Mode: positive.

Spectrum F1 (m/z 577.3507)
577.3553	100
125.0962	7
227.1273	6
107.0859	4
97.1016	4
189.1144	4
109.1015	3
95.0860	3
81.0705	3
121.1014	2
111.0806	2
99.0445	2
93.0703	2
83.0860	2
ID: Small ions: 121.1014 C9H13+, 111.0806 C7H11O+, 109.1015 C8H13+, 107.0859 C8H11+, 99.0445 C5H7O2+, 97.1016 C7H13+, 95.0860 C7H11+, 93.0703 C7H9+, 83.0860 C6H11+, 81.0705 C6H9+. No formula scored well. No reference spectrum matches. RT 4.9 min.

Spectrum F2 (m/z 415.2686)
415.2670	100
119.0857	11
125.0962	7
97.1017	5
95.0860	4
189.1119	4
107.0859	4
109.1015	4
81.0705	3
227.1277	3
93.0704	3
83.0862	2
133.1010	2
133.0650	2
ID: Ranked ion formulas (unconfirmed): C22H39O7+, score 0.79. If right, neutral C22H38O7, [M+H]+. If C22H39O7+: peaks explained: 227.1277 C12H19O4+, 189.1119 C9H17O4+, 133.1010 C10H13+, 133.0650 C9H9O+, 119.0857 C9H11+, 109.1015 C8H13+, 107.0859 C8H11+, 97.1017 C7H13+, 95.0860 C7H11+, 93.0704 C7H9+, 83.0862 C6H11+, 81.0705 C6H9+. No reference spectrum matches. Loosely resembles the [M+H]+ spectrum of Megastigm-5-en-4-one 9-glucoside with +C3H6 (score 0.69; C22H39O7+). RT 5.1 min.

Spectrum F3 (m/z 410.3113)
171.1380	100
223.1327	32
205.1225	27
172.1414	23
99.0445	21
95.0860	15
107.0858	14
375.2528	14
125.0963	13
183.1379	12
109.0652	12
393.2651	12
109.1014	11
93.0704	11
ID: Ranked ion formulas (unconfirmed): C20H44NO7+, score 0.60. If right, neutral C20H40O7, [M+NH4]+. If C20H44NO7+: main product ions: 223.1327 C13H19O3+, 205.1225 C13H17O2+, 183.1379 C11H19O2+, 171.1380 C10H19O2+, 109.1014 C8H13+, 109.0652 C7H9O+, 107.0858 C8H11+, 99.0445 C5H7O2+, 95.0860 C7H11+, 93.0704 C7H9+. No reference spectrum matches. RT 4.6 min.

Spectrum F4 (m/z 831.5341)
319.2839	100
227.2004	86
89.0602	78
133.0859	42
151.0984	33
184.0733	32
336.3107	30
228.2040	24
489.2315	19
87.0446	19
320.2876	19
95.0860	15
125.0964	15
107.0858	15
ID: Small ions: 151.0984 C7H11N4+, 133.0859 C6H13O3+, 107.0858 C8H11+, 95.0860 C7H11+, 89.0602 C4H9O2+, 87.0446 C4H7O2+. Often a marker: 133.0859 (polyethylene glycol unit), 89.0602 (polyethylene glycol unit); isomers are possible. No formula scored well. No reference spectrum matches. RT 5.4 min.

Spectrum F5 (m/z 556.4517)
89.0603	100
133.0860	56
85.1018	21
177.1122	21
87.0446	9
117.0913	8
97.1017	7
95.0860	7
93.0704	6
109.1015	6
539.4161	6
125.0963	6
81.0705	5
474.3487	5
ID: Small ions: 133.0860 C6H13O3+, 117.0913 C6H13O2+, 109.1015 C8H13+, 97.1017 C7H13+, 95.0860 C7H11+, 93.0704 C7H9+, 89.0603 C4H9O2+, 87.0446 C4H7O2+, 85.1018 C6H13+, 81.0705 C6H9+. Often a marker: 133.0860 (polyethylene glycol unit), 89.0603 (polyethylene glycol unit); isomers are possible. No formula scored well. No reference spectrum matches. RT 5.4 min.

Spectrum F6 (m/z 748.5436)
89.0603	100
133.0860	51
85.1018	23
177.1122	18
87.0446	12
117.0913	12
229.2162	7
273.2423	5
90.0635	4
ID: Small ions: 133.0860 C6H13O3+, 117.0913 C6H13O2+, 89.0603 C4H9O2+, 87.0446 C4H7O2+, 85.1018 C6H13+. Often a marker: 133.0860 (polyethylene glycol unit), 89.0603 (polyethylene glycol unit); isomers are possible. No formula scored well. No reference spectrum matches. RT 5.2 min.

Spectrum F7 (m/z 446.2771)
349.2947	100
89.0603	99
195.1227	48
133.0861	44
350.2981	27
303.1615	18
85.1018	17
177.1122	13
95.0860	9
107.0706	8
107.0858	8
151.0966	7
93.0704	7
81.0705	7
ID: Small ions: 151.0966 C6H15O4+, 133.0861 C6H13O3+, 107.0858 C8H11+, 107.0706 C4H11O3+, 95.0860 C7H11+, 93.0704 C7H9+, 89.0603 C4H9O2+, 85.1018 C6H13+, 81.0705 C6H9+. Often a marker: 133.0861 (polyethylene glycol unit), 89.0603 (polyethylene glycol unit); isomers are possible. No formula scored well. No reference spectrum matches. RT 5.2 min.

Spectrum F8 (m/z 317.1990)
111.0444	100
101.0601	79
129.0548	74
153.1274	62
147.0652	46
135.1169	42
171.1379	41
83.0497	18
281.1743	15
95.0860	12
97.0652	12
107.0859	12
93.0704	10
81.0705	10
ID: Small ions: 171.1379 C10H19O2+, 153.1274 C10H17O+, 135.1169 C10H15+, 111.0444 C6H7O2+, 107.0859 C8H11+, 101.0601 C5H9O2+, 97.0652 C6H9O+, 95.0860 C7H11+, 93.0704 C7H9+, 83.0497 C5H7O+, 81.0705 C6H9+. No formula scored well. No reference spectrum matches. RT 4.3 min.

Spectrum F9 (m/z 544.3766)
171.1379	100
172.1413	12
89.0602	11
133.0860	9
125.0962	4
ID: Small ions: 171.1379 C10H19O2+, 133.0860 C6H13O3+, 89.0602 C4H9O2+. Ranked ion formulas (unconfirmed): C29H55NO6P+, score 0.46. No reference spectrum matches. RT 4.3 min.

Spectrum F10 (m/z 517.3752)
227.1276	100	C12H19O4+
245.1380	71	C12H21O5+
125.0962	55
189.1121	51	C9H17O4+
311.2579	46	C19H35O3+
481.3528	46	C28H49O6+ (2 H2O lost)
97.1016	42	C7H13+
517.3806	36
89.0603	29
81.0705	22	C6H9+
83.0861	22	C6H11+
95.0860	21	C7H11+
107.0858	20	C8H11+
482.3559	19
ID: Tentative composition C28H53O8+. Confidence 0.51. RT 5.4 min.

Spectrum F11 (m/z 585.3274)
125.0963	100
189.1121	86	C9H17O4+
227.1276	86	C12H19O4+
97.1016	62	C7H13+
397.2218	48	C21H33O7+
153.0910	47	C9H13O2+
107.0859	31	C8H11+
585.3266	20	precursor
245.1377	19	C12H21O5+
83.0861	19	C6H11+
171.1015	19	C9H15O3+
109.1015	18	C8H13+
87.0446	18	C4H7O2+
379.2108	16	C21H31O6+
ID: Tentative composition C30H49O11+. RT 4.9 min.

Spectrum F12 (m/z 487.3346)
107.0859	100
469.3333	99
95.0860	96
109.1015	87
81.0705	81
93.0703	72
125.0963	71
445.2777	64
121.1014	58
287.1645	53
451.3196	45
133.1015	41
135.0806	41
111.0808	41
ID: Small ions: 135.0806 C9H11O+, 133.1015 C10H13+, 121.1014 C9H13+, 111.0808 C7H11O+, 109.1015 C8H13+, 107.0859 C8H11+, 95.0860 C7H11+, 93.0703 C7H9+, 81.0705 C6H9+. No formula scored well. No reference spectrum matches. RT 4.9 min.

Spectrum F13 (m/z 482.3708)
199.1692	100	C12H23O2+
157.1223	78	C9H17O2+
99.0808	33	C6H11O+
89.0603	32	C4H9O2+
115.0757	25	C6H11O2+
133.0861	22	C6H13O3+
81.0704	19	C6H9+
105.0703	19	C8H9+
135.1170	17	C10H15+
107.0858	16	C8H11+
95.0860	16	C7H11+
99.0445	16	C5H7O2+
125.0962	15
117.0913	13	C6H13O2+
ID: Ion C24H52NO8+, likely [M+NH4]+ of C24H48O8; structure open. This scan alone may not settle the call. Confidence 0.83. RT 4.9 min.

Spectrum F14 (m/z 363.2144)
363.2141	100	precursor
171.1379	20	C10H19O2+
227.2200	4
95.0861	2	C7H11+
107.0859	2	C8H11+
226.2166	2
109.1016	1	C8H13+
167.0701	1	C9H11O3+
125.0962	1
81.0704	1	C6H9+
109.0652	1	C7H9O+
93.0704	1	C7H9+
201.1487	1	C11H21O3+
123.0808	1
ID: Tentative composition C19H32NaO5+. Another ion of the same compound would help confirm this. Confidence 0.89. RT 4.6 min.

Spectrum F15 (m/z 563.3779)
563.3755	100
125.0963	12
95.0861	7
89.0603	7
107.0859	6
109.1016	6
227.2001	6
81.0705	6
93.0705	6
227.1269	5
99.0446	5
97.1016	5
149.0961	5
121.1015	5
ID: Small ions: 149.0961 C10H13O+, 121.1015 C9H13+, 109.1016 C8H13+, 107.0859 C8H11+, 99.0446 C5H7O2+, 97.1016 C7H13+, 95.0861 C7H11+, 93.0705 C7H9+, 89.0603 C4H9O2+, 81.0705 C6H9+. Often a marker: 89.0603 (polyethylene glycol unit); isomers are possible. Ranked ion formulas (unconfirmed): C29H55O10+, score 0.36. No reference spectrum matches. RT 5.1 min.

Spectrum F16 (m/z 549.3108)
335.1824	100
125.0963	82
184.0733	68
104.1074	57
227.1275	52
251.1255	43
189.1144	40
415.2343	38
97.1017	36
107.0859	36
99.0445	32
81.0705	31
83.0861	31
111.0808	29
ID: Small ions: 111.0808 C7H11O+, 107.0859 C8H11+, 104.1074 C5H14NO+, 99.0445 C5H7O2+, 97.1017 C7H13+, 83.0861 C6H11+, 81.0705 C6H9+. Often a marker: 104.1074 (choline); isomers are possible. No formula scored well. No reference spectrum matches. RT 4.2 min.

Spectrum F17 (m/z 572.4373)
89.0602	100	C4H9O2+
133.0860	53	C6H13O3+
85.1017	23	C6H13+
177.1121	19	C8H17O4+
229.2161	7	C14H29O2+
117.0912	7	C6H13O2+
555.4104	7	C28H59O10+ (NH3 lost)
87.0446	7	C4H7O2+
273.2421	5	C16H33O3+
90.0635	5
141.1638	4	C10H21+
185.1900	4	C12H25O+
ID: [M+NH4]+ of C28H58O10; a weak lead is CCCCCCCCCCOCCOCCOCCOCCOCCOCCOCCOCCOCCO or something close to it. Class: Organooxygen compounds. Confidence 0.52. RT 5.2 min.
Possible structures for C28H58O10 [M+NH4]+ (probability): CCCCCCCCCCOCCOCCOCCOCCOCCOCCOCCOCCOCCO (0.52) | CC(C)CCCCCCCOCCOCCOCCOCCOCCOCCOCCOCCOCCO (0.04) | not listed (0.44)

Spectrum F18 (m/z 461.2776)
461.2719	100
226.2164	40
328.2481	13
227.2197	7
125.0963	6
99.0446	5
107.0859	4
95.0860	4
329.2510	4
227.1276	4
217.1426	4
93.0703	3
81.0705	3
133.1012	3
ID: Small ions: 133.1012 C10H13+, 107.0859 C8H11+, 99.0446 C5H7O2+, 95.0860 C7H11+, 93.0703 C7H9+, 81.0705 C6H9+. No formula scored well. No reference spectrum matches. RT 4.2 min.

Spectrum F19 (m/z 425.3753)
322.3101	100	C21H40NO+
323.3133	31
89.0602	22
133.0860	10
308.2943	6	C20H38NO+
95.0860	5	C7H11+
81.0705	4	C6H9+
ID: [M+H]+ of C25H48N2O3; a weak lead is CCCCCCCCC=CCCCCCCCC(=O)NCCC[N+](C)(C)CC(=O)[O-] or something close to it. Class: Carboxylic acids and derivatives. Confidence 0.59. RT 5.3 min.
Possible structures for C25H48N2O3 [M+H]+ (probability): CCCCCCCCC=CCCCCCCCC(=O)NCCC[N+](C)(C)CC(=O)[O-] (0.59) | not listed (0.41)

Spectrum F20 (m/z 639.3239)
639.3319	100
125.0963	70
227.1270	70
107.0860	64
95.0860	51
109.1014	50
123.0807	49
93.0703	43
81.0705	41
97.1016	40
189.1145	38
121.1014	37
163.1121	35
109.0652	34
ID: Small ions: 163.1121 C11H15O+, 121.1014 C9H13+, 109.1014 C8H13+, 109.0652 C7H9O+, 107.0860 C8H11+, 97.1016 C7H13+, 95.0860 C7H11+, 93.0703 C7H9+, 81.0705 C6H9+. No formula scored well. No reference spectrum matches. RT 5.0 min.

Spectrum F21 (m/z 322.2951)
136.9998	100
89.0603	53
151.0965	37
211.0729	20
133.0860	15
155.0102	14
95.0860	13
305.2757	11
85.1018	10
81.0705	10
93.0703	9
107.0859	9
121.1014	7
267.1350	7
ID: Ion C17H40NO4+, likely [M+NH4]+ of C17H36O4; structure open. Some main peaks are unassigned, so the spectrum may be mixed. RT 5.2 min.

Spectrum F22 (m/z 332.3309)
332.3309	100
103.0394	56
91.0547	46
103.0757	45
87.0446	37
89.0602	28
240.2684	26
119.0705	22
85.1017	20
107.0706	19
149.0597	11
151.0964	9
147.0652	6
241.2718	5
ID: Tentative composition C23H42N+. Some main peaks are unassigned, so the spectrum may be mixed. RT 5.5 min.

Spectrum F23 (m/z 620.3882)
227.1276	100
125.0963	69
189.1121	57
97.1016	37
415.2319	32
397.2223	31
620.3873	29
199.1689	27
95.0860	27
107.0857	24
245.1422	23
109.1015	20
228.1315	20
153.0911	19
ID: Small ions: 109.1015 C8H13+, 107.0857 C8H11+, 97.1016 C7H13+, 95.0860 C7H11+. No formula scored well. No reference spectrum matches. RT 4.8 min.

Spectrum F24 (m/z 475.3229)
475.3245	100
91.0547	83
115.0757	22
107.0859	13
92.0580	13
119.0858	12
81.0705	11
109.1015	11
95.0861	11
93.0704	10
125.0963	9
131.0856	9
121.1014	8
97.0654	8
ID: Small ions: 131.0856 C10H11+, 121.1014 C9H13+, 119.0858 C9H11+, 115.0757 C6H11O2+, 109.1015 C8H13+, 107.0859 C8H11+, 97.0654 C6H9O+, 95.0861 C7H11+, 93.0704 C7H9+, 91.0547 C7H7+, 81.0705 C6H9+. Often a marker: 91.0547 (benzyl or tropylium); isomers are possible. No formula scored well. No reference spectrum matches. RT 5.1 min.

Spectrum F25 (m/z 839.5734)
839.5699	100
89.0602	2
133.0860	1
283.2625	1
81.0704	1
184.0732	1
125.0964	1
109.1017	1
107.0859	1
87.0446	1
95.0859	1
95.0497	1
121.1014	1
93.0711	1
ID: Small ions: 133.0860 C6H13O3+, 121.1014 C9H13+, 109.1017 C8H13+, 107.0859 C8H11+, 95.0859 C7H11+, 95.0497 C6H7O+, 89.0602 C4H9O2+, 87.0446 C4H7O2+, 81.0704 C6H9+. Often a marker: 133.0860 (polyethylene glycol unit), 89.0602 (polyethylene glycol unit); isomers are possible. No formula scored well. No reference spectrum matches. RT 5.5 min.

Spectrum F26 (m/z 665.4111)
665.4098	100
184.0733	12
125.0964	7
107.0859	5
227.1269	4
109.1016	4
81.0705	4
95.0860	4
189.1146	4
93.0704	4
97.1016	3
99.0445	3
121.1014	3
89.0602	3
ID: Small ions: 121.1014 C9H13+, 109.1016 C8H13+, 107.0859 C8H11+, 99.0445 C5H7O2+, 97.1016 C7H13+, 95.0860 C7H11+, 93.0704 C7H9+, 89.0602 C4H9O2+, 81.0705 C6H9+. Often a marker: 89.0602 (polyethylene glycol unit); isomers are possible. No formula scored well. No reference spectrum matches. RT 4.9 min.

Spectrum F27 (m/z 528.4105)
89.0602	100	C4H9O2+
133.0860	53	C6H13O3+
85.1017	23	C6H13+
177.1121	18	C8H17O4+
511.3840	11	C26H55O9+ (NH3 lost)
229.2161	9	C14H29O2+
117.0912	6	C6H13O2+
87.0446	5	C4H7O2+
273.2422	5	C16H33O3+
371.2273	5	C16H35O9+
90.0635	5
134.0894	5
185.1900	4	C12H25O+
ID: [M+NH4]+ of C26H54O9; a weak lead is CCCCCCCCCCOCCOCCOCCOCCOCCOCCOCCOCCO or something close to it. Class: Organooxygen compounds. Confidence 0.69. RT 5.2 min.
Possible structures for C26H54O9 [M+NH4]+ (probability): CCCCCCCCCCOCCOCCOCCOCCOCCOCCOCCOCCO (0.69) | not listed (0.31)

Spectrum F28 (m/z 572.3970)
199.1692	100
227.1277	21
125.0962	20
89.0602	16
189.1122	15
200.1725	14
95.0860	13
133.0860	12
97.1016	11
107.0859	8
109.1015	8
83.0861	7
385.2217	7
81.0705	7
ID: Small ions: 133.0860 C6H13O3+, 109.1015 C8H13+, 107.0859 C8H11+, 97.1016 C7H13+, 95.0860 C7H11+, 89.0602 C4H9O2+, 83.0861 C6H11+, 81.0705 C6H9+. Often a marker: 89.0602 (polyethylene glycol unit); isomers are possible. No formula scored well. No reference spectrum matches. RT 4.9 min.

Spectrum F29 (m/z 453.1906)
453.1887	100	precursor
109.1016	13	C8H13+
81.0706	10	C6H9+
107.0859	9	C8H11+
99.0446	9	C5H7O2+
119.0860	8	C9H11+
95.0860	8	C7H11+
133.1015	7	C10H13+
93.0704	7	C7H9+
125.0965	7
147.1171	6	C11H15+
121.1013	6	C9H13+
123.0806	6
109.0652	5	C7H9O+
ID: Tentative composition C24H30NaO7+. Another ion of the same compound would help confirm this. Confidence 0.54. RT 4.7 min.

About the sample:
Source: Homo sapiens
Acquired on: Q Exactive
Preparation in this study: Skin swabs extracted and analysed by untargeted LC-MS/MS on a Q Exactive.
Material: skin swab
Dataset: MS Person Group 2
Tags: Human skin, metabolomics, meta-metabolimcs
